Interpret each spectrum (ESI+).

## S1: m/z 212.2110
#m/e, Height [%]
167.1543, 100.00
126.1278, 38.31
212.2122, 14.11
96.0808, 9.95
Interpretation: Low-mass fragments fit 167.1543 C10H19N2+, 126.1278 C8H16N+, 96.0808 C6H10N+. RT = 1265 s

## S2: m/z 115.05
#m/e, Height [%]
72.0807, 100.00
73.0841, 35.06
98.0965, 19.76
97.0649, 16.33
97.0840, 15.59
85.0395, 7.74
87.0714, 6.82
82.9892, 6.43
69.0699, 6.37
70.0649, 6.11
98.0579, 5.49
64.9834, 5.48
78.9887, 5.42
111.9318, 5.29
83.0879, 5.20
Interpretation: Low-mass fragments fit 85.0395 C3H5N2O+. RT = 1303 s

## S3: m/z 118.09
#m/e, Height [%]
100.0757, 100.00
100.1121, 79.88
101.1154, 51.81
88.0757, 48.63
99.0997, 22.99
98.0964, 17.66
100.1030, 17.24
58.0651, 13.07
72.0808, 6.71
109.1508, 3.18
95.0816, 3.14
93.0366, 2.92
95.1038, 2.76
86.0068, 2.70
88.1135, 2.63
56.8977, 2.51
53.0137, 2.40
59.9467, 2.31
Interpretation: Not annotated. RT = 1280 s

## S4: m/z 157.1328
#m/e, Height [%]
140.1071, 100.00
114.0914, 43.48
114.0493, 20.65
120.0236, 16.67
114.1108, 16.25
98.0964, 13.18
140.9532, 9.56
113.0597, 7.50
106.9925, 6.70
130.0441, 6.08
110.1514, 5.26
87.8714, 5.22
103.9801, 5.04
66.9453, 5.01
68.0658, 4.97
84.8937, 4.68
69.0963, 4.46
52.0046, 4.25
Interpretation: Low-mass fragments fit 98.0964 C6H12N+. RT = 1282 s

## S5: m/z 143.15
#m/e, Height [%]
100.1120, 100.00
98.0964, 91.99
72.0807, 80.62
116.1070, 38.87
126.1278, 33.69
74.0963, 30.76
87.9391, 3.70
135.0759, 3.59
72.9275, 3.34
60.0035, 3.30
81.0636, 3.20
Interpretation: Possibly a dimer of the ion at 72.0807. RT = 1320 s

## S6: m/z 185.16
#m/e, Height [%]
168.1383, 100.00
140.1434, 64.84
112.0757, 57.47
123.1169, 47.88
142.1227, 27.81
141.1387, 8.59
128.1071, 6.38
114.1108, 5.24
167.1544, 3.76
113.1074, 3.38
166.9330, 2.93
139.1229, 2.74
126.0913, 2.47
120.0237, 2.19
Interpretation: Unknown. RT = 1312 s

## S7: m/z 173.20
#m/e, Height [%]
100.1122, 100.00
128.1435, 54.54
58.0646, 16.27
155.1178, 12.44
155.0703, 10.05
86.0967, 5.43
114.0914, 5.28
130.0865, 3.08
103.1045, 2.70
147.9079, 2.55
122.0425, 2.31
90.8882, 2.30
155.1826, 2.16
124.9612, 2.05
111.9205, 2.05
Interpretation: Low-mass fragments fit 128.1435 C8H18N+, 100.1122 C6H14N+, 86.0967 C5H12N+, 58.0646 C3H8N+. RT = 1374 s

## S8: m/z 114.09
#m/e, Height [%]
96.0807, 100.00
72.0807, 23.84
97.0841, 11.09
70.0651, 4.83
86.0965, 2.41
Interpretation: Low-mass fragments fit 96.0807 C6H10N+, 72.0807 C4H10N+. RT = 1291 s

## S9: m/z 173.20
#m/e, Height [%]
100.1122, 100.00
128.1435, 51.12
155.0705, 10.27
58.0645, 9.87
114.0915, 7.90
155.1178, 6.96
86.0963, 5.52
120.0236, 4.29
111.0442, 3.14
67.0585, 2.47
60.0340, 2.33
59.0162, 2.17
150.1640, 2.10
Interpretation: Low-mass fragments fit 128.1435 C8H18N+, 100.1122 C6H14N+, 86.0963 C5H12N+, 58.0645 C3H8N+. RT = 1410 s

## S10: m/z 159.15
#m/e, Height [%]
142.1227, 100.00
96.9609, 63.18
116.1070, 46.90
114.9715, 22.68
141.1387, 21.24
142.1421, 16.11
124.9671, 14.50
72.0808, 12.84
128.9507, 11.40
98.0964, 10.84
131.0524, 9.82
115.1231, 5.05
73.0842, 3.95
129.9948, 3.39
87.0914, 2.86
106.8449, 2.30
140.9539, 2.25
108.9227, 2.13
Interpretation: Low-mass fragments fit 141.1387 C8H17N2+, 115.1231 C6H15N2+, 98.0964 C6H12N+, 72.0808 C4H10N+. RT = 1247 s

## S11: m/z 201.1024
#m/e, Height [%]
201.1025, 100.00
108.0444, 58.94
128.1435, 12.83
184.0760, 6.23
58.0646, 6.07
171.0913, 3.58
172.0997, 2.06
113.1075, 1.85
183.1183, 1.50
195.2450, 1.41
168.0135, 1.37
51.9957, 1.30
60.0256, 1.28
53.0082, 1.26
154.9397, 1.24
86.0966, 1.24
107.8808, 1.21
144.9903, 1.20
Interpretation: Low-mass fragments fit 171.0913 C11H11N2+. RT = 1412 s

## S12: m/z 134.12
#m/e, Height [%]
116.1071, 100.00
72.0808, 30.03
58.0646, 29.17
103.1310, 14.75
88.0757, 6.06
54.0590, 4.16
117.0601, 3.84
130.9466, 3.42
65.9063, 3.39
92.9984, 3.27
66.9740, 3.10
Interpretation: Unassigned. RT = 1372 s

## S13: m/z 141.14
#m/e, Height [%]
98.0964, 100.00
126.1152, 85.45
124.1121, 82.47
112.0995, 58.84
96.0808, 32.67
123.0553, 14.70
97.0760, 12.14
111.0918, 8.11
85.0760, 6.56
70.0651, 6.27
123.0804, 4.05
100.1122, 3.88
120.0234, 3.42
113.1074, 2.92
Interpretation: Low-mass fragments fit 124.1121 C8H14N+, 111.0918 C6H11N2+, 98.0964 C6H12N+, 97.0760 C5H9N2+, 96.0808 C6H10N+, 85.0760 C4H9N2+, 70.0651 C4H8N+. RT = 1275 s

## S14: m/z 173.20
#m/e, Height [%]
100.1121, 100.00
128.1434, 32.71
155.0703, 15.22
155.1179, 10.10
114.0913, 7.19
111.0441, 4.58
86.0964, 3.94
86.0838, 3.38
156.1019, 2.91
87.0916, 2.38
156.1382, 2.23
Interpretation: Low-mass fragments fit 128.1434 C8H18N+, 100.1121 C6H14N+. RT = 1309 s

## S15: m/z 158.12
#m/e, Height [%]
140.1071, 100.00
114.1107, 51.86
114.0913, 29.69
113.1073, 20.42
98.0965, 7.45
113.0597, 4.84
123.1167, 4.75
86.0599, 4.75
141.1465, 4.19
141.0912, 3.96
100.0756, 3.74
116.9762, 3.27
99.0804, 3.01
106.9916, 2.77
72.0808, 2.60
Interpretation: Unassigned. RT = 1303 s

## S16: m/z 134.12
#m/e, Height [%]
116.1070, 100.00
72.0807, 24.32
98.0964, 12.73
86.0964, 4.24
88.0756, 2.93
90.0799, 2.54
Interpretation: Not annotated. RT = 1283 s

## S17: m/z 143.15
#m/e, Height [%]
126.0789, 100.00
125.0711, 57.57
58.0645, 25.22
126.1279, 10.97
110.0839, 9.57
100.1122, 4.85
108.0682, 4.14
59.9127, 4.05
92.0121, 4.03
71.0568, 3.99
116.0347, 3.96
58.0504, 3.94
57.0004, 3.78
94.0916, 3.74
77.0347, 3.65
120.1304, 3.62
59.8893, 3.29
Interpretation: Unknown. RT = 1352 s

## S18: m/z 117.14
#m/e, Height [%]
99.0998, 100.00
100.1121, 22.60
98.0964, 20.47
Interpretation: Low-mass fragments fit 100.1121 C6H14N+. RT = 1286 s

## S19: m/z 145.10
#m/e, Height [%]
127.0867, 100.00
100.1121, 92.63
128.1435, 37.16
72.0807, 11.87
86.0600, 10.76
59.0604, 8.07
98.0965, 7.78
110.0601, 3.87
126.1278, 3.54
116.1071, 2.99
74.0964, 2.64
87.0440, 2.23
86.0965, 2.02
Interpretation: Unassigned. RT = 1342 s

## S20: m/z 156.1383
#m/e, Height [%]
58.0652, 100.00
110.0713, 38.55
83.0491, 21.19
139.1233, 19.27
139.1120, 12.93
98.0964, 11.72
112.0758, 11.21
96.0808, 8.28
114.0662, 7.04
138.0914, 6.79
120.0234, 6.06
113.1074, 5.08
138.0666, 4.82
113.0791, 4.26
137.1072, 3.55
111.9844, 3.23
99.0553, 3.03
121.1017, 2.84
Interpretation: Low-mass fragments fit 113.1074 C6H13N2+, 98.0964 C6H12N+, 96.0808 C6H10N+, 58.0652 C3H8N+. RT = 1333 s

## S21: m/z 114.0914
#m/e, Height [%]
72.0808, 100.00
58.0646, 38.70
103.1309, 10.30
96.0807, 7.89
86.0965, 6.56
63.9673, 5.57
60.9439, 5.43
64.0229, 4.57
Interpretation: Low-mass fragments fit 96.0807 C6H10N+, 86.0965 C5H12N+, 72.0808 C4H10N+, 58.0646 C3H8N+. RT = 1389 s

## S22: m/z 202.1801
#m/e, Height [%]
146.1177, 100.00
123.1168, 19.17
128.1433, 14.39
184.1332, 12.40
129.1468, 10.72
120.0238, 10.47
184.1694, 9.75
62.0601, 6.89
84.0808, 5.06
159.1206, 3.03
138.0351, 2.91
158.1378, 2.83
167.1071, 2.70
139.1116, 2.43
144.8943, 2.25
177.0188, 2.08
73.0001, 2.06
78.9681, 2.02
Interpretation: Low-mass fragments fit 128.1433 C8H18N+, 84.0808 C5H10N+, 62.0601 C2H8NO+. RT = 1327 s

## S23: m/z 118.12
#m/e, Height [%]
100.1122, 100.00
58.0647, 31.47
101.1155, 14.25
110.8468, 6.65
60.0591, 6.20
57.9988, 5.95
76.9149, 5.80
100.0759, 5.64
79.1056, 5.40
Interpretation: Low-mass fragments fit 58.0647 C3H8N+. RT = 1408 s

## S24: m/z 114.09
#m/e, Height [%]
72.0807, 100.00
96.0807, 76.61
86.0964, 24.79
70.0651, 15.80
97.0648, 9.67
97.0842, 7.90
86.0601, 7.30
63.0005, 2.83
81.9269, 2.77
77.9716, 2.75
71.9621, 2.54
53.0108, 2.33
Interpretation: Low-mass fragments fit 96.0807 C6H10N+, 86.0964 C5H12N+, 86.0601 C4H8NO+, 72.0807 C4H10N+, 70.0651 C4H8N+. Possible markers: 86.0964 (leucine or isoleucine immonium), 70.0651 (proline immonium). RT = 1252 s

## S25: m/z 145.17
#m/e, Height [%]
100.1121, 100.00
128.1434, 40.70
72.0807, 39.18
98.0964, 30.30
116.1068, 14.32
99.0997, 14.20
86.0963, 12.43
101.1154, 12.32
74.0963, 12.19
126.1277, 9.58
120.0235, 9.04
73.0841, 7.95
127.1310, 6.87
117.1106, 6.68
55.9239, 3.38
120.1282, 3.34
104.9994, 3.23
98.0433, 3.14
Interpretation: Low-mass fragments fit 128.1434 C8H18N+, 100.1121 C6H14N+, 86.0963 C5H12N+, 74.0963 C4H12N+, 72.0807 C4H10N+. RT = 1322 s

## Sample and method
Source given for the study: environmental samples
Mass spectrometer: LTQ Orbitrap Velos Pro
Study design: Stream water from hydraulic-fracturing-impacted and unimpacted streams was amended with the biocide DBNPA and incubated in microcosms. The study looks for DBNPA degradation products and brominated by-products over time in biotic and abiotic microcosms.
Time: day 28
Health: hydraulic fracturing unimpacted
Setting: West Elk stream
Material: stream water
Microcosm type: biotic
Treatment: DBNPA biocide
Title: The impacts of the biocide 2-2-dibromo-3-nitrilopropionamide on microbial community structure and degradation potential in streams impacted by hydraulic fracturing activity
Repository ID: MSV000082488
